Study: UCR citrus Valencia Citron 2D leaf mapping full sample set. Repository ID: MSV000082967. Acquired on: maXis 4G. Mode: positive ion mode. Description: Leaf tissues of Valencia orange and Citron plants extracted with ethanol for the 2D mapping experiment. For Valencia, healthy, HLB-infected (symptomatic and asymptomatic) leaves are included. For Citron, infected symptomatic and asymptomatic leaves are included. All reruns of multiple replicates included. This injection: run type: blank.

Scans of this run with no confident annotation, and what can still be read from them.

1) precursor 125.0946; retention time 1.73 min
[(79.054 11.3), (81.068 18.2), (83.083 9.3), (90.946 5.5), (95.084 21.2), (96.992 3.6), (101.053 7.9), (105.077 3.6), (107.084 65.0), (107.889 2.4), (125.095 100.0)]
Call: Mass differences fit H2O to 107.084, CH2O to 95.084, C2H2O to 83.083. Low-mass fragments fit 79.054 C6H7+.

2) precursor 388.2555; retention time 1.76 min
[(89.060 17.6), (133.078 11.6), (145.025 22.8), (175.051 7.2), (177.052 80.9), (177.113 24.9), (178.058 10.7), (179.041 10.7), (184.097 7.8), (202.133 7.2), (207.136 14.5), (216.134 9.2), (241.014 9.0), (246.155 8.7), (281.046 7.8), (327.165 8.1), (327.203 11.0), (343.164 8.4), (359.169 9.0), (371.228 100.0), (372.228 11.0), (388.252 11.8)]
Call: Likely Octaethylene glycol, OCCOCCOCCOCCOCCOCCOCCOCCO (C16H34O9, [M+NH4]+). Likely class: Organooxygen compounds. A better scan would help confirm this.
Peaks:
  388.252 C16H38NO9+ (precursor)
  371.228 C16H35O9+ (NH3 lost)
  327.203 C14H31O8+ (piece *OCCOCCOCCOCCOCCOCCOCCO)
  207.136 C13H19O2+ (C3H19NO7 lost)
  184.097 C9H14NO3+
  177.113 C8H17O4+ (piece *CCOCCOCCOCCO)
  89.060 C4H9O2+ (piece *CCOCCO)
Candidates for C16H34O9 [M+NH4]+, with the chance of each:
  Octaethylene glycol, OCCOCCOCCOCCOCCOCCOCCOCCO: 0.81
  none of these: 0.19

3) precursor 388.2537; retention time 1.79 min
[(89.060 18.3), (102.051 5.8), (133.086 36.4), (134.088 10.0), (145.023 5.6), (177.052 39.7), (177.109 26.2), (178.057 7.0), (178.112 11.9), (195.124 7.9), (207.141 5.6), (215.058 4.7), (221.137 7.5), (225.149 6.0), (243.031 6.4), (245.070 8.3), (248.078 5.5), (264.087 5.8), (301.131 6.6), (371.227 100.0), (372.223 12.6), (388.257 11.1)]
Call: [M+NH4]+ of C16H34O9; best candidate, uncertain: Octaethylene glycol, OCCOCCOCCOCCOCCOCCOCCOCCO.
Peaks:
  388.257 C16H38NO9+ (precursor)
  372.223 C15H34NO9+ (CH4 lost)
  371.227 C16H35O9+ (NH3 lost)
  225.149 C13H21O3+ (C3H17NO6 lost)
  195.124 C8H19O5+ (C8H19NO4 lost)
  133.086 C6H13O3+
  89.060 C4H9O2+
Candidates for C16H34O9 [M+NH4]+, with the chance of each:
  Octaethylene glycol, OCCOCCOCCOCCOCCOCCOCCOCCO: 0.56
  none of these: 0.44

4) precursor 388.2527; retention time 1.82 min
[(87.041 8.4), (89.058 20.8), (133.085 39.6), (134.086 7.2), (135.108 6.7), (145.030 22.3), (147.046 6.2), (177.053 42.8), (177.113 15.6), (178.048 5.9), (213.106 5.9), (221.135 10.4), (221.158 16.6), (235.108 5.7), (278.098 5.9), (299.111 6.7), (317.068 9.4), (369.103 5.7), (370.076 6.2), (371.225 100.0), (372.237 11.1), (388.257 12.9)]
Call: [M+NH4]+ of C16H34O9; best candidate, uncertain: Octaethylene glycol, OCCOCCOCCOCCOCCOCCOCCOCCO.
Peaks:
  388.257 C16H38NO9+ (precursor)
  371.225 C16H35O9+ (NH3 lost)
  177.113 C8H17O4+
  177.053 C10H9O3+
  133.085 C6H13O3+
Candidates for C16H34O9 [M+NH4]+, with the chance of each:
  Octaethylene glycol, OCCOCCOCCOCCOCCOCCOCCOCCO: 0.51
  none of these: 0.49

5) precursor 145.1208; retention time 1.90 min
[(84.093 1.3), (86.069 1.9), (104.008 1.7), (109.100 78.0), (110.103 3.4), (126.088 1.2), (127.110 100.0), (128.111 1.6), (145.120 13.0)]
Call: Mass differences fit H2O to 127.110, 2 H2O to 109.100.

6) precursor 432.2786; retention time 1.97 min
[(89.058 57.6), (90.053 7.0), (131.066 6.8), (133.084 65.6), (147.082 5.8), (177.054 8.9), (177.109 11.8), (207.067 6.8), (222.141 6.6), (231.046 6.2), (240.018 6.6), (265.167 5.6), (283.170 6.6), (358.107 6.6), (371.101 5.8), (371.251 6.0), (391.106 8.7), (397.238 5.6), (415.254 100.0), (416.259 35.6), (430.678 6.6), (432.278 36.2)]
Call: Tentative composition C18H42NO10+. This spectrum alone may not be enough to confirm it.

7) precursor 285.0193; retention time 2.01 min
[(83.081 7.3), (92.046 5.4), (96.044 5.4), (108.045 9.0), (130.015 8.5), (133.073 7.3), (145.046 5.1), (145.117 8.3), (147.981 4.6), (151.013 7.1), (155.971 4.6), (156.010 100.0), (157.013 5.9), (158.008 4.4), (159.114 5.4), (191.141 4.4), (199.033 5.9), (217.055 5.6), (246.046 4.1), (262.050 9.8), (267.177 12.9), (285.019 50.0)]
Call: [M+H]+ of C10H9ClN4O2S; best candidate, uncertain: Sulfaclozine, Nc1ccc(S(=O)(=O)Nc2cncc(Cl)n2)cc1. Likely class: Benzene and substituted derivatives.
Peaks:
  285.019 C10H10ClN4O2S+ (precursor)
  217.055 C10H9N4S+ (HClO2 lost)
  130.015 C4H5ClN3+ (C6H5NO2S lost)
  108.045 C6H6NO+ (C4H4ClN3OS lost)
  96.044 C5H6NO+ (C5H4ClN3OS lost)
Candidates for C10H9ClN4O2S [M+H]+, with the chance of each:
  Sulfaclozine, Nc1ccc(S(=O)(=O)Nc2cncc(Cl)n2)cc1: 0.58
  Sulfachloropyridazine, Nc1ccc(S(=O)(=O)Nc2ccc(Cl)nn2)cc1: 0.34
  sulfachlorpyrazine, Nc1ccc(S(=O)(=O)Nc2cnc(Cl)cn2)cc1: 0.03
  none of these: 0.05

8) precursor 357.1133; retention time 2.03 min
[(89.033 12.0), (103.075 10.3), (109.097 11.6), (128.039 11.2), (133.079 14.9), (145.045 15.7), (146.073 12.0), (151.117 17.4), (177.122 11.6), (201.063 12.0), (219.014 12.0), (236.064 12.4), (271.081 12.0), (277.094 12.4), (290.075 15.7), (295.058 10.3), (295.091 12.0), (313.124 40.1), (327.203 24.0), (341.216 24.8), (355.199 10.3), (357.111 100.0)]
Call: Mass differences fit CO2 to 313.124.

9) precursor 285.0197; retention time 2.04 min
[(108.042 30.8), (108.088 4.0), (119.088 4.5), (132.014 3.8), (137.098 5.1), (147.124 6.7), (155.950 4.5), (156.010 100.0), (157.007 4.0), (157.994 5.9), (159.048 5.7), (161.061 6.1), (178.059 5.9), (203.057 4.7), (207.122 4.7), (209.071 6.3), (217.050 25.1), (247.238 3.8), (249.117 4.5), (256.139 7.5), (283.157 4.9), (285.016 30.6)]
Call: [M+H]+ of C10H9ClN4O2S; best candidate, uncertain: Sulfaclozine, Nc1ccc(S(=O)(=O)Nc2cncc(Cl)n2)cc1. Likely class: Benzene and substituted derivatives.
Peaks:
  203.057 C9H7N4O2+ (CH3ClS lost)
  156.010 C6H6NO2S+ (C4H4ClN3 lost)
Candidates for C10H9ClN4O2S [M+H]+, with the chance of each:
  Sulfaclozine, Nc1ccc(S(=O)(=O)Nc2cncc(Cl)n2)cc1: 0.58
  Sulfachloropyridazine, Nc1ccc(S(=O)(=O)Nc2ccc(Cl)nn2)cc1: 0.32
  none of these: 0.10

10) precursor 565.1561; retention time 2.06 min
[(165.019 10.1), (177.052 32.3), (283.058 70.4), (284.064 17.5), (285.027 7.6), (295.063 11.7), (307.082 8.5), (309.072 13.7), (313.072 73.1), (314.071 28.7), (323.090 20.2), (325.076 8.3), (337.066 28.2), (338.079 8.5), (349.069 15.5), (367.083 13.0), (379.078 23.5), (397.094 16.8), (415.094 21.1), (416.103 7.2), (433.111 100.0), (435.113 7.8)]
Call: Tentatively O=c1cc(-c2ccc(O)cc2)oc2c(C3OC(CO)C(O)C(O)C3OC3OC(CO)C(O)C3O)c(O)cc(O)c12 or a related isomer (C26H28O14, [M+H]+).
Peaks:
  433.111 C21H21O10+ (C5H8O4 lost)
  397.094 C14H21O13+ (C12H8O lost)
  325.076 C11H17O11+
  323.090 C19H15O5+
  313.072 C17H13O6+
  307.082 C15H15O7+
  283.058 C16H11O5+
  165.019 C8H5O4+
Candidates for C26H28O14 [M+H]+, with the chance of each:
  Isovitexin 2''-O-arabinoside, O=c1cc(-c2ccc(O)cc2)oc2cc(O)c(C3OC(CO)C(O)C(O)C3OC3OCC(O)C(O)C3O)c(O)c12: 0.10
  O=c1cc(-c2ccc(O)cc2)oc2c(C3OC(CO)C(O)C(O)C3OC3OCC(O)C(O)C3O)c(O)cc(O)c12: 0.06
  O=c1cc(-c2ccc(O)cc2)oc2c(C3OC(CO)C(O)C(O)C3OC3OC(CO)C(O)C3O)c(O)cc(O)c12: 0.04
  none of these: 0.80

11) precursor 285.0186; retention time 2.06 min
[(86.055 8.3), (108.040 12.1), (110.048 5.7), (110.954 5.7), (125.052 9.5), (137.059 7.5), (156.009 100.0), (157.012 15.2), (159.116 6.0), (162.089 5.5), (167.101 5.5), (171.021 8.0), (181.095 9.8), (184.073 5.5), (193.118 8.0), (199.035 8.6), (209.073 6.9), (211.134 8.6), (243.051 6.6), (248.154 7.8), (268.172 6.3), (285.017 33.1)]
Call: [M+H]+ of C10H9ClN4O2S; best candidate, uncertain: Sulfaclozine, Nc1ccc(S(=O)(=O)Nc2cncc(Cl)n2)cc1.
Candidates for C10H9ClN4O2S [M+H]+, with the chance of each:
  Sulfaclozine, Nc1ccc(S(=O)(=O)Nc2cncc(Cl)n2)cc1: 0.58
  Sulfachloropyridazine, Nc1ccc(S(=O)(=O)Nc2ccc(Cl)nn2)cc1: 0.27
  none of these: 0.15

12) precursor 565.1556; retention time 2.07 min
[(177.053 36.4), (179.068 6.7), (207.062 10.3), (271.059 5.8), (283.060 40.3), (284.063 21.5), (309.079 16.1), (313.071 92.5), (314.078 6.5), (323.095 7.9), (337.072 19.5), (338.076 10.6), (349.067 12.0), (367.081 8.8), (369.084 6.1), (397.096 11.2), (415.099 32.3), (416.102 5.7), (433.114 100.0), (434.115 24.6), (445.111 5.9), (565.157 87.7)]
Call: Tentatively O=c1cc(-c2ccc(O)cc2)oc2c(C3OC(CO)C(O)C(O)C3OC3OC(CO)C(O)C3O)c(O)cc(O)c12 or a related isomer (C26H28O14, [M+H]+).
Peaks:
  565.157 C26H29O14+ (precursor)
  445.111 C22H21O10+ (C4H8O4 lost)
  433.114 C21H21O10+ (C5H8O4 lost)
  415.099 C21H19O9+ (C5H10O5 lost)
  397.096 C14H21O13+ (C12H8O lost)
  367.081 C20H15O7+ (C6H14O7 lost)
  337.072 C19H13O6+
  323.095 C12H19O10+
  313.071 C17H13O6+
  309.079 C11H17O10+
  283.060 C16H11O5+
  271.059 C15H11O5+
  177.053 C10H9O3+
Candidates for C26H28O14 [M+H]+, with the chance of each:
  Isovitexin 2''-O-arabinoside, O=c1cc(-c2ccc(O)cc2)oc2cc(O)c(C3OC(CO)C(O)C(O)C3OC3OCC(O)C(O)C3O)c(O)c12: 0.10
  O=c1cc(-c2ccc(O)cc2)oc2c(C3OC(CO)C(O)C(O)C3OC3OCC(O)C(O)C3O)c(O)cc(O)c12: 0.06
  O=c1cc(-c2ccc(O)cc2)oc2c(C3OC(CO)C(O)C(O)C3OC3OC(CO)C(O)C3O)c(O)cc(O)c12: 0.04
  none of these: 0.80

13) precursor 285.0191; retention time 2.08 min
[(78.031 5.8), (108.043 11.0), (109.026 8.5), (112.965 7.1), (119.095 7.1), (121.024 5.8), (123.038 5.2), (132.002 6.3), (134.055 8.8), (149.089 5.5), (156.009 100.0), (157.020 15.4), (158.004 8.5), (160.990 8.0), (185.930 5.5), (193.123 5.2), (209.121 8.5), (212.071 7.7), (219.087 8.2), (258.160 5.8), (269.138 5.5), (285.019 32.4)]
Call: [M+H]+ of C10H9ClN4O2S; best candidate, uncertain: Sulfachloropyridazine, Nc1ccc(S(=O)(=O)Nc2ccc(Cl)nn2)cc1. Likely class: Benzene and substituted derivatives.
Candidates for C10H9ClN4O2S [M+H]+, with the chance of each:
  Sulfachloropyridazine, Nc1ccc(S(=O)(=O)Nc2ccc(Cl)nn2)cc1: 0.58
  Sulfaclozine, Nc1ccc(S(=O)(=O)Nc2cncc(Cl)n2)cc1: 0.27
  none of these: 0.15

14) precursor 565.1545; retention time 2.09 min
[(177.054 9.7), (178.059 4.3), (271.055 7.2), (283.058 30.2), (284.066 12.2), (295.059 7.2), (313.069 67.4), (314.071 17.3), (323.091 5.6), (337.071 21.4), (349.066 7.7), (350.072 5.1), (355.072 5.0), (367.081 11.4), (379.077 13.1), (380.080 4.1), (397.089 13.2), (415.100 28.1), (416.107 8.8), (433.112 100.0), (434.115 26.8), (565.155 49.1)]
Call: Tentatively O=c1cc(-c2ccc(O)cc2)oc2c(C3OC(CO)C(O)C(O)C3OC3OC(CO)C(O)C3O)c(O)cc(O)c12 or a related isomer (C26H28O14, [M+H]+). Likely class: Flavonoids.
Peaks:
  565.155 C26H29O14+ (precursor)
  433.112 C21H21O10+ (C5H8O4 lost)
  415.100 C21H19O9+ (C5H10O5 lost)
  397.089 C21H17O8+ (C5H12O6 lost)
  367.081 C20H15O7+ (C6H14O7 lost)
  337.071 C19H13O6+
  323.091 C19H15O5+
  313.069 C17H13O6+
  295.059 C17H11O5+
  283.058 C16H11O5+
  177.054 C10H9O3+
Candidates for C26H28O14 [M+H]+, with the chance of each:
  Isovitexin 2''-O-arabinoside, O=c1cc(-c2ccc(O)cc2)oc2cc(O)c(C3OC(CO)C(O)C(O)C3OC3OCC(O)C(O)C3O)c(O)c12: 0.10
  O=c1cc(-c2ccc(O)cc2)oc2c(C3OC(CO)C(O)C(O)C3OC3OCC(O)C(O)C3O)c(O)cc(O)c12: 0.06
  O=c1cc(-c2ccc(O)cc2)oc2c(C3OC(CO)C(O)C(O)C3OC3OC(CO)C(O)C3O)c(O)cc(O)c12: 0.04
  none of these: 0.80

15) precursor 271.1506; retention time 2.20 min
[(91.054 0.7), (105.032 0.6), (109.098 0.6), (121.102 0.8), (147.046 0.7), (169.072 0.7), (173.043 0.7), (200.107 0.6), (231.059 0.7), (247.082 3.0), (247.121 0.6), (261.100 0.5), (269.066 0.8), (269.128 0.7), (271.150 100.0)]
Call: Mass differences fit C6H10O5 to 109.098. Low-mass fragments fit 121.102 C9H13+, 91.054 C7H7+. Commonly read as 91.054 (benzyl or tropylium), though other structures fit.
